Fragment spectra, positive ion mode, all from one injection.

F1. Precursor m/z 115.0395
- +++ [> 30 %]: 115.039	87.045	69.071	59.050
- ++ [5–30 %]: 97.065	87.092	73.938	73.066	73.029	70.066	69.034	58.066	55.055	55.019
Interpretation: Neutral losses: CO to 87.045, CH2O2 to 69.034. Formula: undetermined. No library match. Retention time: 0.5 min.

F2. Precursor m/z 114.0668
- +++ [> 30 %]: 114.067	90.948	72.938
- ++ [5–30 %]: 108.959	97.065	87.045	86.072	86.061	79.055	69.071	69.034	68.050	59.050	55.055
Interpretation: Tentative composition C4H8N3O+. Retention time: 0.5 min.

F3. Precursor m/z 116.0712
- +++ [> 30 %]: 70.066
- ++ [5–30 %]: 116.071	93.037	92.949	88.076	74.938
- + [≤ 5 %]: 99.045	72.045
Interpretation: Neutral losses: CO to 88.076, CH2O2 to 70.066. Likely Proline, O=C(O)C1CCCN1 (C5H9NO2, [M+H]+). Confidence 0.72. Retention time: 0.5 min.
Candidates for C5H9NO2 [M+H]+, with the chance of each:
- 0.72 Proline, O=C(O)C1CCCN1
- 0.28 not listed

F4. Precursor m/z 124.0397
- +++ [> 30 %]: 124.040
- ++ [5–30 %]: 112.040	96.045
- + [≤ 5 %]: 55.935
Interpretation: Neutral losses: CO to 96.045. Likely formula C6H5NO2 ([M+H]+, ion C6H6NO2+). Confidence 0.79. Retention time: 0.6 min.
Candidates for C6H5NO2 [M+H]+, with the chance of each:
- 0.06 Picolinic acid, O=C(O)c1ccccn1
- 0.04 5-hydroxypyridine-2-carbaldehyde, O=Cc1ccc(O)cn1
- 0.90 not listed

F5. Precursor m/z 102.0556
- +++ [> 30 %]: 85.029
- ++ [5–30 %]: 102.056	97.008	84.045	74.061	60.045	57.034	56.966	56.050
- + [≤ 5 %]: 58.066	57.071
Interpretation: Neutral losses: NH3 to 85.029, CO to 74.061, CH3NO to 57.034, CH2O2 to 56.050. Likely formula C4H7NO2 ([M+H]+, ion C4H8NO2+). Confidence 0.74. Retention time: 0.6 min.
Candidates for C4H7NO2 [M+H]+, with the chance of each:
- 0.27 Acetoacetamide, CC(=O)CC(N)=O
- 0.73 not listed

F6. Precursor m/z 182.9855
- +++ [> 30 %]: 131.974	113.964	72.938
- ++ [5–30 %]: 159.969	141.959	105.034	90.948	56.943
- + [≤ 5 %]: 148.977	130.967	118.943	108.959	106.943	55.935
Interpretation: Likely inorganic or metal-containing ion. Confidence 0.80. Retention time: 0.6 min.

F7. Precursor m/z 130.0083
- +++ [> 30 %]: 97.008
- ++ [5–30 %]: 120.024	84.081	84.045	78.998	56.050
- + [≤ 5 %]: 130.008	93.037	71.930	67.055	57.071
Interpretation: Reads as aluminium adduct ion (AlC3H5NO3+). Confidence 0.52. Retention time: 0.6 min.

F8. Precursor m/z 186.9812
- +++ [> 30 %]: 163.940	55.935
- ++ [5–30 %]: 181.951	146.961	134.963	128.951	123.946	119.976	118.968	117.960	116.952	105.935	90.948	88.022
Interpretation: Likely inorganic or metal-containing ion. Confidence 0.80. Retention time: 0.6 min.

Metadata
Organism: Mus musculus domesticus
MS platform: Q Exactive
Run details: material: serum
Study: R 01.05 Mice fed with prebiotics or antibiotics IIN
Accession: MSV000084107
